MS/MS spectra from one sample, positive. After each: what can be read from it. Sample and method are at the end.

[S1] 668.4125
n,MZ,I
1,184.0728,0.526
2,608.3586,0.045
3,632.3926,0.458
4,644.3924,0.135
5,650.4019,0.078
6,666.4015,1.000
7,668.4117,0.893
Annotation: Losses from the precursor: 2 H2O to 632.3926. Tentative formulas, best first: C32H63NO11P+, score 0.79; C37H59NNaO8+, score 0.21. The first would be C32H62NO11P as [M+H]+. Assuming C32H63NO11P+: assigned ions: 650.4019 C32H61NO10P+, 632.3926 C32H59NO9P+, 608.3586 C29H55NO10P+. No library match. RT = 90 s

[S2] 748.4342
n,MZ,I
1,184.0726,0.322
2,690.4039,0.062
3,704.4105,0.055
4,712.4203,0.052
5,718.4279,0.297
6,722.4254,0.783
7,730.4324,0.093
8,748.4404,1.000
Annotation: Losses from the precursor: CH2O to 718.4279. Tentative formulas, best first: C37H67NO12P+, score 0.09. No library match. RT = 91 s

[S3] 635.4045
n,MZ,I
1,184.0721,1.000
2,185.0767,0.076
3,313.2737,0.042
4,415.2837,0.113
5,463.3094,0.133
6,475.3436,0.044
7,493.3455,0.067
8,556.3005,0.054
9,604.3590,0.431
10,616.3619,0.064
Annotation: Ion formula probably C31H60N2O9P+. This ion alone may not settle the call. Confidence 0.52. RT = 95 s.
Peak assignments: 313.2737 = C19H37O3+; 415.2837 = C19H44O7P+; 493.3455 = C29H50O4P+; 604.3590 = C30H55NO9P+

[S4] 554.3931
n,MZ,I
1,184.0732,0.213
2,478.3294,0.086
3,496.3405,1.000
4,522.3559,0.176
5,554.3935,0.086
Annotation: Tentative formulas, best first: C33H52N3O4+, score 0.13. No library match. RT = 97 s

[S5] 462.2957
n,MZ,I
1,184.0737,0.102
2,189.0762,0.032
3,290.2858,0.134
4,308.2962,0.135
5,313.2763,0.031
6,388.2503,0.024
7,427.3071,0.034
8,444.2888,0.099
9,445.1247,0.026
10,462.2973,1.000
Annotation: A weak lead: LPE O-18:3, C23H44NO6P, [M+H]+. Confidence 0.64. RT = 102 s.
Peak assignments: 290.2858 = C20H36N+; 308.2962 = C20H38NO+; 313.2763 = C22H35N+•; 444.2888 = C23H43NO5P+; 462.2973 = precursor

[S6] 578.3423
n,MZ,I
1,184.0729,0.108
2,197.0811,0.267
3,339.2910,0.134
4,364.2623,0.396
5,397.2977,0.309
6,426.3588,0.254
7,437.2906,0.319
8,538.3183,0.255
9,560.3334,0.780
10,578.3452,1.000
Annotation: Losses from the precursor: H2O to 560.3334. Tentative formulas, best first: C30H48N3O8+, score 0.36. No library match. RT = 105 s

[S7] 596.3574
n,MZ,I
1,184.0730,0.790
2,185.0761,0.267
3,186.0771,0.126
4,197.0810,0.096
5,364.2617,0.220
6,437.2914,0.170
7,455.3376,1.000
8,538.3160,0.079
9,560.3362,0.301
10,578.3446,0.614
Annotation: Losses from the precursor: 2 H2O to 560.3362, C2H8NO4P to 455.3376. No confident formula. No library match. RT = 105 s

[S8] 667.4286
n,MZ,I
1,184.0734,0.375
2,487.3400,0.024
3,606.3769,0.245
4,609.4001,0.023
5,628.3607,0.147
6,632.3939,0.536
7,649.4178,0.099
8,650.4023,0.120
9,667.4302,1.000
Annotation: Losses from the precursor: NH3 to 650.4023, H2O to 649.4178, H2O + NH3 to 632.3939. Tentative formulas, best first: C39H59N2O7+, score 0.30; C37H60N2NaO7+, score 0.21. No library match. RT = 106 s

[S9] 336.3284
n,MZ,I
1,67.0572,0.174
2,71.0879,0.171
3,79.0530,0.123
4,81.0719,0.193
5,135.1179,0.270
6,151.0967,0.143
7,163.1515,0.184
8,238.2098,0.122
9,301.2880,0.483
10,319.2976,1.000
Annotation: No confident formula. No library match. RT = 107 s

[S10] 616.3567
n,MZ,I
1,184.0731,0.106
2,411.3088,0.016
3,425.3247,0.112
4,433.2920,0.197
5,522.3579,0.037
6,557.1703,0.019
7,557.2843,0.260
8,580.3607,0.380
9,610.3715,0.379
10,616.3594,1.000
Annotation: A weak lead: PC 21:1;O, C29H56NO9P, [M+Na]+. Confidence 0.63. RT = 108 s.
Peak assignments: 433.2920 = C24H42NaO5+; 522.3579 = C26H53NO7P+; 557.2843 = C26H47NaO9P+; 616.3594 = precursor

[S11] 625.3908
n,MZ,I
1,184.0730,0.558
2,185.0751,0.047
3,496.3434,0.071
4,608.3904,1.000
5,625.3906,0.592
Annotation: Ion formula probably C30H59NO10P+. The selected precursor is its M+1 isotope peak. RT = 113 s

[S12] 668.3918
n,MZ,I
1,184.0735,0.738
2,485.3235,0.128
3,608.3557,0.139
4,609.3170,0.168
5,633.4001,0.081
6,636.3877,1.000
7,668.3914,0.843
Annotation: Ion formula probably C33H60NNaO9P+. This ion alone may not settle the call. RT = 116 s

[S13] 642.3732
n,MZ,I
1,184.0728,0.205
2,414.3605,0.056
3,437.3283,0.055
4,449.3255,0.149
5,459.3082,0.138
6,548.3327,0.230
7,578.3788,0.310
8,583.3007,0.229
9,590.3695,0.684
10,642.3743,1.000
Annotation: Losses from the precursor: C3H9N to 583.3007. Tentative formulas, best first: C35H52N3O8+, score 0.19. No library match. RT = 118 s

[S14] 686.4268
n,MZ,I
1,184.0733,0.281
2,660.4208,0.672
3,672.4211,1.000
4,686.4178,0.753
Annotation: Tentative formulas, best first: C39H60NO9+, score 0.13. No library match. RT = 118 s

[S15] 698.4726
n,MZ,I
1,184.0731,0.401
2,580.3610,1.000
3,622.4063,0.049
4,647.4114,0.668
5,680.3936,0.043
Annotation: Ion formula probably C38H69NO8P+. Much of the strong signal is not assigned to this ion. RT = 124 s

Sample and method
Organism or sample type: Rattus norvegicus
Preparation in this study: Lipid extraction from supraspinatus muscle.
Run details: time: 0 days after surgery; setting: left shoulder; health: rotator cuff tear; material: supraspinatus muscle
Data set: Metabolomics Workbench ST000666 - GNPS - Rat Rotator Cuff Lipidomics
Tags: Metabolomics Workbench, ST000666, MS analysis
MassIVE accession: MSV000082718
